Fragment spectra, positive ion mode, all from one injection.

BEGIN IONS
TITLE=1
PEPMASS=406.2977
119.086 2 C9H11+
133.103 3 C10H13+
143.091 2
146.029 2
157.103 3 C12H13+
159.116 3 C12H15+
161.134 3 C12H17+
169.102 3 C13H13+
175.149 3 C13H19+
185.136 2
187.150 3 C14H19+
197.139 3
211.156 2
252.192 3
333.220 3
351.228 4
353.249 7 C24H33O2+ (2 H2O + NH3 lost)
354.251 2
369.239 5
370.275 6 C24H36NO2+ (2 H2O lost)
371.259 5 C24H35O3+ (H2O + NH3 lost)
387.252 2
388.287 22 C24H38NO3+ (H2O lost)
389.280 7
391.183 2
404.212 3
404.245 3
406.297 100 C24H40NO4+ precursor
END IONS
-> Tentative composition C24H40NO4+. Confidence 0.85. tR 245 s.
Ranked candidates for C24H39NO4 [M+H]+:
  5% CC(CCC(=O)O)C1CCC2C3C(O)CC4CC(N)CCC4(C)C3CC(=O)C12C
  4% CC(CCC(=O)O)C1CCC2C3C(=NO)CC4CC(O)CCC4(C)C3CCC12C
  3% COC(=O)CCC=C1CCC2C3C(O)CC4CC(N)CCC4(C)C3CC(O)C12C
  88% something else

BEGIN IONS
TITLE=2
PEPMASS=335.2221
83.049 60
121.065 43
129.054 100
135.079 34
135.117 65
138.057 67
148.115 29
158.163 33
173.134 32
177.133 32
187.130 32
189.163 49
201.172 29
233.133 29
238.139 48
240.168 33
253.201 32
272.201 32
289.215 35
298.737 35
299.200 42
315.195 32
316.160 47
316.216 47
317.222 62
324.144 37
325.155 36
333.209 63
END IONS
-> Ion formula C20H31O4+; adduct and structure open. tR 250 s.

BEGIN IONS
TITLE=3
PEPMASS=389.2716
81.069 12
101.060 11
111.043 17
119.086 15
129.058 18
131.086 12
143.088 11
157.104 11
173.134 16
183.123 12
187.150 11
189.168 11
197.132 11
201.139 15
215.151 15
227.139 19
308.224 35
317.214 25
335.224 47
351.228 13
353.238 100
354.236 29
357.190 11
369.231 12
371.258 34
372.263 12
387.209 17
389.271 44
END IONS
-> Ion formula C24H37O4+; adduct and structure open. This scan alone may not settle the call. tR 250 s.

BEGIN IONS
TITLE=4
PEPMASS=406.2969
81.071 4 C6H9+
119.087 3 C9H11+
131.092 4
133.101 5 C10H13+
143.085 2 C11H11+
159.119 3 C12H15+
161.100 3
169.103 2 C13H13+
177.129 3 C12H17O+
189.129 2 C13H17O+
193.127 2
225.165 3
245.158 2 C16H21O2+ (C8H19NO2 lost)
308.221 2 C18H30NO3+ (C6H10O lost)
335.240 3 C24H31O+ (H9NO3 lost)
351.236 3
353.251 8 C24H33O2+ (2 H2O + NH3 lost)
369.244 4
370.276 4 C24H36NO2+ (2 H2O lost)
371.263 2 C24H35O3+ (H2O + NH3 lost)
387.261 3
388.287 21 C24H38NO3+ (H2O lost)
389.281 6
390.274 2
404.214 3
404.243 3
404.284 5
406.297 100 C24H40NO4+ precursor
END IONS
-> Tentative composition C24H40NO4+. Confidence 0.90. tR 248 s.
Ranked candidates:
  5% CC(CCC(=O)O)C1CCC2C3C(O)CC4CC(N)CCC4(C)C3CC(=O)C12C as [M+H]+
  3% 3,12-Diketocholanic acid, CC(CCC(=O)O)C1CCC2C3CCC4CC(=O)CCC4(C)C3CC(=O)C12C as [M+NH4]+
  3% CC(CCC(=O)O)C1CCC2C3C(=NO)CC4CC(O)CCC4(C)C3CCC12C as [M+H]+
  89% something else

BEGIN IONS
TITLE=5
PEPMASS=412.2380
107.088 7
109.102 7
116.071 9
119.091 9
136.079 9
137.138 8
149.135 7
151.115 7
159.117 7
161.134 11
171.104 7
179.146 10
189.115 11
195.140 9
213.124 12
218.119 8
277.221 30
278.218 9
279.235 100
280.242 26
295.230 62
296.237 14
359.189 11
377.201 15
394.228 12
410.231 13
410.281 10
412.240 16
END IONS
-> Precursor loses H2O to 394.228, H2O + NH3 to 377.201. Small ions: 149.135 C11H17+, 116.071 C5H10NO2+. No confident formula. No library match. tR 245 s.

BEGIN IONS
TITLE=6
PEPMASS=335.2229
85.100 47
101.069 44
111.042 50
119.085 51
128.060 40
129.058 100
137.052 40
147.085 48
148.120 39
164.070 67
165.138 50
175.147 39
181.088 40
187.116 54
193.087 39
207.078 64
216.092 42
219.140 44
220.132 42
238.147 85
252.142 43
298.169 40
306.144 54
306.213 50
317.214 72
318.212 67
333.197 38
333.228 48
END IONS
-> Tentative composition C20H31O4+. Much of the strong signal is not assigned to this ion. tR 252 s.

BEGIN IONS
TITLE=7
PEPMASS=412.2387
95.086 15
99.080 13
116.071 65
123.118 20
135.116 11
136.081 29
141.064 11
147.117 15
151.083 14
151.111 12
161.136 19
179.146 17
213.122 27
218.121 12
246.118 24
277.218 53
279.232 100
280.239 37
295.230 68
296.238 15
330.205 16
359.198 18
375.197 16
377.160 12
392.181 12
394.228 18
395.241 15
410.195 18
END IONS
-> Precursor loses H2O to 394.228. Small ions: 123.118 C9H15+, 116.071 C5H10NO2+. No confident formula. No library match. tR 247 s.

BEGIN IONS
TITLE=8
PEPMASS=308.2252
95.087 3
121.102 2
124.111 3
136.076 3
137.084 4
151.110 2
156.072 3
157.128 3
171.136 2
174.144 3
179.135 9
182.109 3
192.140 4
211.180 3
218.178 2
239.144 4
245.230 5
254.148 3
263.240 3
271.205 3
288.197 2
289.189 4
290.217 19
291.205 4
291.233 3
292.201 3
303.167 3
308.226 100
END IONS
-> Ion formula C18H30NO3+; adduct and structure open. This scan alone may not settle the call. tR 253 s.

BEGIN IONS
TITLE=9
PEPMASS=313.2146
85.104 5
86.096 9 C5H12N+
87.083 5
97.102 7 C7H13+
109.101 5 C8H13+
116.071 100 C5H10NO2+ (C11H19NO2 lost)
117.076 12
123.119 7 C9H15+ (C7H14N2O4 lost)
135.118 8 C10H15+ (C6H14N2O4 lost)
163.145 10 C7H19N2O2+ (C9H10O2 lost)
167.087 9 C13H11+ (C3H18N2O4 lost)
170.155 26 C10H20NO+ (C6H9NO3 lost)
182.123 6
198.151 31 C11H20NO2+ (C5H9NO2 lost)
199.152 8
247.244 15
248.250 8
253.140 6
265.256 6
266.259 6
267.175 38 C14H23N2O3+ (C2H6O lost)
277.224 7
295.231 6
310.858 5
311.179 7
311.204 8
311.226 8
311.296 21
END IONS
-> Tentative composition C16H29N2O4+. Likely class: Carboxylic acids and derivatives. Confidence 0.58. tR 246 s.

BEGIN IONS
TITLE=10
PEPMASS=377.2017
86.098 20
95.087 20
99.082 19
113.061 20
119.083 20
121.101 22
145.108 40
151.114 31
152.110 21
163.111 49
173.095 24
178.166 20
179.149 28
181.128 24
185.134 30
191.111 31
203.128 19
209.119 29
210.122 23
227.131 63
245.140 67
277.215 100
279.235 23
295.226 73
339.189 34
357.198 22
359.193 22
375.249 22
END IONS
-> Precursor loses H2O to 359.193, HF to 357.198. Small ions: 95.087 C7H11+, 86.098 C5H12N+. Commonly read as 86.098 (leucine or isoleucine immonium), though other structures fit. Tentative formulas, best first: C19H29N4O2S+ (88% of fragment height). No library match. tR 247 s.

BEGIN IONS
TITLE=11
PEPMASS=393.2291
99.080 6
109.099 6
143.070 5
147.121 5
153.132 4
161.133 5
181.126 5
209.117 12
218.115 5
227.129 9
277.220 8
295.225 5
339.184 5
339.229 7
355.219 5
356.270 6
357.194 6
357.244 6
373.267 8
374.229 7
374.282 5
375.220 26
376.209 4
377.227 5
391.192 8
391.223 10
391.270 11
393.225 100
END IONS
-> Tentative composition C20H34NaO6+. This scan alone may not settle the call. tR 249 s.

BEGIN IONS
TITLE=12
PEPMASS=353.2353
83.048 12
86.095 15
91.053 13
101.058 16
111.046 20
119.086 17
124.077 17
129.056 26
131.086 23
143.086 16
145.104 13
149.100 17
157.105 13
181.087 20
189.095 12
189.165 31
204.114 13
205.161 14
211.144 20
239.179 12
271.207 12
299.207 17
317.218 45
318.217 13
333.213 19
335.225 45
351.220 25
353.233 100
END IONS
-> Precursor loses H2O to 335.225, 3 H2O to 299.207. No confident formula. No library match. tR 246 s.

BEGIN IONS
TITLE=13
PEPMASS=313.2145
81.071 5 C6H9+
83.085 9 C6H11+
86.097 10 C5H12N+
95.087 5 C7H11+
109.100 4
111.081 5 C7H11O+
116.071 100 C5H10NO2+ (C11H19NO2 lost)
117.075 4
121.103 8 C9H13+ (C7H16N2O4 lost)
154.123 11 C9H16NO+ (C7H13NO3 lost)
163.149 6 C12H19+ (C4H10N2O4 lost)
170.155 14 C10H20NO+ (C6H9NO3 lost)
177.165 5 C13H21+ (C3H8N2O4 lost)
182.119 20 C10H16NO2+ (C6H13NO2 lost)
198.152 14
199.158 6
247.240 15
248.250 10
265.254 14
267.174 4
275.206 4
277.219 7
278.226 7
295.234 4
311.150 5
311.238 6
311.294 25
313.214 5 C16H29N2O4+ precursor
END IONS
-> C16H29N2O4+; most likely C16H28N2O4 as [M+H]+. No structure assigned. This scan alone may not settle the call. Confidence 0.92. tR 249 s.

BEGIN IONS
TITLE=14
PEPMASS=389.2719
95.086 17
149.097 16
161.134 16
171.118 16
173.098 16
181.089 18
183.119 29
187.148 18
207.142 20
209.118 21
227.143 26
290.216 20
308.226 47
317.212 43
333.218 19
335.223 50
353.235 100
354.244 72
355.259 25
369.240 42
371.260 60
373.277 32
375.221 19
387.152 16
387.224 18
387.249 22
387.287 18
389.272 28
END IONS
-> Ion formula C24H37O4+; adduct and structure open. This scan alone may not settle the call. tR 248 s.

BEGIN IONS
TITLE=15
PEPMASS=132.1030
86.097 96 C5H12N+ (CH2O2 lost)
90.054 4 C3H8NO2+ (C3H6 lost)
91.059 5
113.964 4
116.061 5
120.080 5
132.104 100 C6H14NO2+ precursor
END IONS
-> [M+H]+ of C6H13NO2; a weak lead is Leucine, CC(C)CC(N)C(=O)O or something close to it. This scan alone may not settle the call. Confidence 0.56. tR 246 s.
Ranked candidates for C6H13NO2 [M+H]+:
  56% Leucine, CC(C)CC(N)C(=O)O
  6% Isoleucine, CCC(C)C(N)C(=O)O
  38% something else

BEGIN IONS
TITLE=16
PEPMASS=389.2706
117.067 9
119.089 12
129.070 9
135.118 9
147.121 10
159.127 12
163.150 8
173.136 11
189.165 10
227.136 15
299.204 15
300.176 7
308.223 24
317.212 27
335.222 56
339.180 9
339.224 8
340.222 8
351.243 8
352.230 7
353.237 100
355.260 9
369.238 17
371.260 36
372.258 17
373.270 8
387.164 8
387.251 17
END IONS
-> Ion formula C24H37O4+; adduct and structure open. This scan alone may not settle the call. tR 249 s.

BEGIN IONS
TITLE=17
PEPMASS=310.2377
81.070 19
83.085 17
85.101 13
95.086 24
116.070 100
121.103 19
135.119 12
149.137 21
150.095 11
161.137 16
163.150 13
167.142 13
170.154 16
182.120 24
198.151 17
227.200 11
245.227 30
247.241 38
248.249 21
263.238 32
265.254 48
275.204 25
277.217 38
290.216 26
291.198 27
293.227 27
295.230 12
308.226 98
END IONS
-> Tentative composition C18H32NO3+. tR 249 s.

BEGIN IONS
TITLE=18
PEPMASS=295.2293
93.068 10
98.072 11
99.082 14 C6H11O+ (C12H20O2 lost)
105.046 12
130.063 9
133.111 10
151.113 29 C10H15O+ (C8H16O2 lost)
153.070 9
159.092 11
173.130 10
179.143 21 C12H19O+ (C6H12O2 lost)
201.086 9
201.128 12
203.115 10
213.166 9 C16H21+ (C2H10O3 lost)
224.130 9
241.201 13
248.161 9
250.156 11
265.122 9
267.088 12
268.160 17
269.137 11
271.722 10
277.218 100 C18H29O2+ (H2O lost)
278.233 10
283.866 10
295.231 22 C18H31O3+ precursor
END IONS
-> Tentative composition C18H31O3+. Confidence 0.73. tR 246 s.

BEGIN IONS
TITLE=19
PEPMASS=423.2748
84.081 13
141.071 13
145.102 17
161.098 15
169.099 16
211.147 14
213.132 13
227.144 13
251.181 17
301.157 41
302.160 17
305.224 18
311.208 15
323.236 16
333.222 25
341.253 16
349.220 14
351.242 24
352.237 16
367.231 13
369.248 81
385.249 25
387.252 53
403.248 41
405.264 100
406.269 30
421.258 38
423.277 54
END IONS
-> Precursor loses H2O to 405.264, 2 H2O to 387.252. Small ions: 84.081 C5H10N+. No confident formula. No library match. tR 244 s.

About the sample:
Source: Mus musculus
Acquired on: maXis
Preparation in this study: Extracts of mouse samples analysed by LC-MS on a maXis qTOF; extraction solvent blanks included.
Genotype: Cd8a knockout
Model: MUP-uPA
Project: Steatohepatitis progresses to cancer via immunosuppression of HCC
Keywords: HCC, NAFLD, NASH
